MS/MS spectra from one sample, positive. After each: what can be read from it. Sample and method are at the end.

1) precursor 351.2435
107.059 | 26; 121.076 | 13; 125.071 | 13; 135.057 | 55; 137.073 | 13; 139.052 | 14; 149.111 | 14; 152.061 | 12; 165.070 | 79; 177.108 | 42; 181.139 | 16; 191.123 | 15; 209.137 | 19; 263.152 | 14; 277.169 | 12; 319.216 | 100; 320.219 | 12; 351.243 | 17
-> Best ion formula, uncertain: C23H31N2O+. This scan alone may not settle the call. RT = 319 s

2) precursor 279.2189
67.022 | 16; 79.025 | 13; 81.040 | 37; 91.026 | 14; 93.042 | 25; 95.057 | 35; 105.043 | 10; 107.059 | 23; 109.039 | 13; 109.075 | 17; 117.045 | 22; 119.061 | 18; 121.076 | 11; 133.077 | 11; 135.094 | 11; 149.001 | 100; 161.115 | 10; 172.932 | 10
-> Low-mass fragments fit 121.076 C7H9N2+, 109.075 C6H9N2+, 109.039 C5H5N2O+. RT = 322 s

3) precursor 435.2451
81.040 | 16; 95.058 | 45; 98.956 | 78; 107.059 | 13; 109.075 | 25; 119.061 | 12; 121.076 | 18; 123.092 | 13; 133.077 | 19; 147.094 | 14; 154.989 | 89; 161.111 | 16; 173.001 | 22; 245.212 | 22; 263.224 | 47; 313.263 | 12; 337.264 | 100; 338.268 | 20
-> Low-mass fragments fit 123.092 C7H11N2+, 121.076 C7H9N2+. RT = 310 s

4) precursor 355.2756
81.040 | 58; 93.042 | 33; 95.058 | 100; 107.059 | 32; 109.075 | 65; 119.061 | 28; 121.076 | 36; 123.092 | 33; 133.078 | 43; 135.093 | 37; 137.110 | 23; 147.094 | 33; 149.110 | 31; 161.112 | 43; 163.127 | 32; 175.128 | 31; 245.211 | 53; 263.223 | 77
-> Low-mass fragments fit 123.092 C7H11N2+, 121.076 C7H9N2+, 119.061 C7H7N2+, 109.075 C6H9N2+. RT = 345 s

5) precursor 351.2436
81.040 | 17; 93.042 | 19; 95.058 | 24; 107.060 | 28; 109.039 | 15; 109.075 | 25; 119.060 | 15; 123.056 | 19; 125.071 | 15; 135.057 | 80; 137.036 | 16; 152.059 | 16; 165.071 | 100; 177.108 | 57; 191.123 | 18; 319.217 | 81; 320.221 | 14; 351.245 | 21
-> Best ion formula, uncertain: C23H31N2O+. This scan alone may not settle the call. Much of the strong signal is not assigned to this ion. RT = 323 s

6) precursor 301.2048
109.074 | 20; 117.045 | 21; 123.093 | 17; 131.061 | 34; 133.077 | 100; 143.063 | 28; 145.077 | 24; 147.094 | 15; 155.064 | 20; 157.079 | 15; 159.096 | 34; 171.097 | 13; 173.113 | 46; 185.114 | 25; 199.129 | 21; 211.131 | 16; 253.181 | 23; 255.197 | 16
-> Unassigned. RT = 326 s

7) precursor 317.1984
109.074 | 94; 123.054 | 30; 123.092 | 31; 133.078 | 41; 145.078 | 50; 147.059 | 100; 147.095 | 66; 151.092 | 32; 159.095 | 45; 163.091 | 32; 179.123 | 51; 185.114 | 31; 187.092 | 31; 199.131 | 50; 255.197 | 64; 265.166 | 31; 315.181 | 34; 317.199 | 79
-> Low-mass fragments fit 123.092 C7H11N2+. RT = 311 s

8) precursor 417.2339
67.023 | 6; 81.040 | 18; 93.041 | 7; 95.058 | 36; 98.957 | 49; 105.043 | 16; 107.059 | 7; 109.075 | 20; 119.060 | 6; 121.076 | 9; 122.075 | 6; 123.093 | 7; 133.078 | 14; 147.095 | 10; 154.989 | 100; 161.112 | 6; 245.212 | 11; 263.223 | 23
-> Low-mass fragments fit 121.076 C7H9N2+, 119.060 C7H7N2+. RT = 307 s

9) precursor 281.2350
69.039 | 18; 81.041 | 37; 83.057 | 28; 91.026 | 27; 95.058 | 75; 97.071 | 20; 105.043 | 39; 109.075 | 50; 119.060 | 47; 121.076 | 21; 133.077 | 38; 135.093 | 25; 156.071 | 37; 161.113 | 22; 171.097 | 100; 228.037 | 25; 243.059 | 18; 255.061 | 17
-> Low-mass fragments fit 121.076 C7H9N2+. RT = 315 s

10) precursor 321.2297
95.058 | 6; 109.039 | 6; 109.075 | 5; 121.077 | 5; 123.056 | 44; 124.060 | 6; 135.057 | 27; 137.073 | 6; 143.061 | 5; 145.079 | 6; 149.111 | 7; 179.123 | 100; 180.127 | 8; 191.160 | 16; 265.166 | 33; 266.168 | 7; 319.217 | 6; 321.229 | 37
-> Mass differences fit C4H8 to 265.166. Low-mass fragments fit 109.039 C5H5N2O+. RT = 340 s

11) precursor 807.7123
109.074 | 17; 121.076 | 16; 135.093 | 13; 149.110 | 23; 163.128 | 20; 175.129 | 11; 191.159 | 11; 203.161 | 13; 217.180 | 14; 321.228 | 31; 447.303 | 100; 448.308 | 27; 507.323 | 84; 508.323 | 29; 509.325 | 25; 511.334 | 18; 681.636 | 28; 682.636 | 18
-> Low-mass fragments fit 121.076 C7H9N2+. RT = 338 s

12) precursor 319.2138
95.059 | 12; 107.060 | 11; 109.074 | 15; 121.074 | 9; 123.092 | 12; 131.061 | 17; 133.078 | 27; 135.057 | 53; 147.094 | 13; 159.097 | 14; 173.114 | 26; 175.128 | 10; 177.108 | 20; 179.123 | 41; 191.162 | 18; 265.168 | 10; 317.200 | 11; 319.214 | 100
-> Low-mass fragments fit 123.092 C7H11N2+, 107.060 C6H7N2+. RT = 327 s

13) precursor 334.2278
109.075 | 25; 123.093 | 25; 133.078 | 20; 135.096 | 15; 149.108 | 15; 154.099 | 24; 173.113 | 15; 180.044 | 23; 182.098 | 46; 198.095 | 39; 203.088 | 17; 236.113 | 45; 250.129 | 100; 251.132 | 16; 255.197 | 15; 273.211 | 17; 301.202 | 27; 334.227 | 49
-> No confident match or formula. RT = 311 s

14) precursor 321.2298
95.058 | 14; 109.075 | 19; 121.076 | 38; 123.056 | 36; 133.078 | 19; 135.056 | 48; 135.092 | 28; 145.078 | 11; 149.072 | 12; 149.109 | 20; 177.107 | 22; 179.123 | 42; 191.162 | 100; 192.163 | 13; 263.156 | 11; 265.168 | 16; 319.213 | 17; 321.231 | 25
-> Low-mass fragments fit 135.092 C8H11N2+, 123.056 C6H7N2O+, 121.076 C7H9N2+. RT = 335 s

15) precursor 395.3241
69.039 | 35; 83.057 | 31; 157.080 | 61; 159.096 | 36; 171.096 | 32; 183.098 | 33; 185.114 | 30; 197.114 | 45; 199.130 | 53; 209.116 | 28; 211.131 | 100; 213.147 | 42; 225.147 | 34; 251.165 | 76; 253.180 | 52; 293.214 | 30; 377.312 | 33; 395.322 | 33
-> Mass differences fit H2O to 377.312. RT = 353 s

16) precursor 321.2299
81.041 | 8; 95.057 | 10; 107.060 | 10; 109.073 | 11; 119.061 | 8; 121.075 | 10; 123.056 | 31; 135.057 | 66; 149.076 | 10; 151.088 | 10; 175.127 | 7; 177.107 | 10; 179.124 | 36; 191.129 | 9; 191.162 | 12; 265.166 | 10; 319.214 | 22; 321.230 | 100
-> Mass differences fit C4H8 to 265.166. Low-mass fragments fit 121.075 C7H9N2+, 107.060 C6H7N2+. RT = 338 s

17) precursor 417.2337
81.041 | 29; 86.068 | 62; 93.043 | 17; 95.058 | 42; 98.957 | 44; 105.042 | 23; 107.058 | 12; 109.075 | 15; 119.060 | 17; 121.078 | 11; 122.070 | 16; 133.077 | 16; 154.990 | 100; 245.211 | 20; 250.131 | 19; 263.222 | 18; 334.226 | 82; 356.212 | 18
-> Low-mass fragments fit 119.060 C7H7N2+, 109.075 C6H9N2+. RT = 309 s

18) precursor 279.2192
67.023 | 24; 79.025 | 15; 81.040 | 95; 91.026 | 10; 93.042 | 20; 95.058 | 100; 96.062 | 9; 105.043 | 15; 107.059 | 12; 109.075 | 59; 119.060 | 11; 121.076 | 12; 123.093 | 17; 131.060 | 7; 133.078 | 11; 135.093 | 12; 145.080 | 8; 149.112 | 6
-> Low-mass fragments fit 121.076 C7H9N2+, 119.060 C7H7N2+. RT = 351 s

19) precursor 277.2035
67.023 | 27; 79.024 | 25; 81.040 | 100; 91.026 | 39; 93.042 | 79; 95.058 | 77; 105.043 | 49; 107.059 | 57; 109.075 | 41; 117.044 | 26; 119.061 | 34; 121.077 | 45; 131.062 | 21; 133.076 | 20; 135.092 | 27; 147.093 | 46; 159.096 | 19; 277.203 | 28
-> Low-mass fragments fit 133.076 C8H9N2+, 119.061 C7H7N2+, 117.044 C7H5N2+. RT = 310 s

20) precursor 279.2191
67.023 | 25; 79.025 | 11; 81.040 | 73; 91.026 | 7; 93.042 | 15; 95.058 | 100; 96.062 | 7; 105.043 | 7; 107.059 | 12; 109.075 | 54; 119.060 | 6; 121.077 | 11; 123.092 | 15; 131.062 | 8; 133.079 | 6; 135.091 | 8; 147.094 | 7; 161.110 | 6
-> Low-mass fragments fit 135.091 C8H11N2+, 123.092 C7H11N2+, 119.060 C7H7N2+. RT = 349 s

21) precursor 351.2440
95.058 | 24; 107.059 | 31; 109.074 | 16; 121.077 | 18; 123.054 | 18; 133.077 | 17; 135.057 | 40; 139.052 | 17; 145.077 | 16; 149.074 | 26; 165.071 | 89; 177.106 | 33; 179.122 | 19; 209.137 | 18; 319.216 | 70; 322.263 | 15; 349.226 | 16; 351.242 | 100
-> Best ion formula, uncertain: C23H31N2O+. This scan alone may not settle the call. RT = 320 s

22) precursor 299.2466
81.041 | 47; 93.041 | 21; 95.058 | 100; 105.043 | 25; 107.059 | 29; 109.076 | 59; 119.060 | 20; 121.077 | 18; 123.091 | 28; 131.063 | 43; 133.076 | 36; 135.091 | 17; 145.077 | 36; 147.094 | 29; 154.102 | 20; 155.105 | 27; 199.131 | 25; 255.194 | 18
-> Low-mass fragments fit 133.076 C8H9N2+, 123.091 C7H11N2+, 119.060 C7H7N2+, 109.076 C6H9N2+. RT = 337 s

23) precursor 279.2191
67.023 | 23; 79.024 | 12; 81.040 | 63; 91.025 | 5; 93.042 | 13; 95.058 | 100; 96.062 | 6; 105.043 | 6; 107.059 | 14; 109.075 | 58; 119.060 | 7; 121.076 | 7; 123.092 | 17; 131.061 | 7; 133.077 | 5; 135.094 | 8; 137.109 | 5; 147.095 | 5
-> Low-mass fragments fit 123.092 C7H11N2+, 121.076 C7H9N2+, 119.060 C7H7N2+. RT = 348 s

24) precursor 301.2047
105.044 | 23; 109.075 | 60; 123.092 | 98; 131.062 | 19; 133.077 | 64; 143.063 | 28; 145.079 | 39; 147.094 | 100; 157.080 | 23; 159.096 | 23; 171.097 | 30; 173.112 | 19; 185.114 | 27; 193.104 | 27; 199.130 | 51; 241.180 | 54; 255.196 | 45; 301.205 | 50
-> Low-mass fragments fit 123.092 C7H11N2+, 109.075 C6H9N2+. RT = 302 s

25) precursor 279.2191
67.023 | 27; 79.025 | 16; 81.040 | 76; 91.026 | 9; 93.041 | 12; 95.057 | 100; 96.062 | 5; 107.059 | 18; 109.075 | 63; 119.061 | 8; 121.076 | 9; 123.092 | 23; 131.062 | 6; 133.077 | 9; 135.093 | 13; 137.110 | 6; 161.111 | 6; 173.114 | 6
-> Low-mass fragments fit 123.092 C7H11N2+, 121.076 C7H9N2+. RT = 346 s

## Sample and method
Species named by the depositors: Several mushrooms species
Instrument: impact HD
Study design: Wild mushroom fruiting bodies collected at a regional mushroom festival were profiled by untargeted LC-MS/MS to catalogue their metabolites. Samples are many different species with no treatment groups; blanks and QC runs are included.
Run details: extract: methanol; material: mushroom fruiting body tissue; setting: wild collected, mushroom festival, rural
Title: Mount Pisgah Mushrooms 2019 Samples
MassIVE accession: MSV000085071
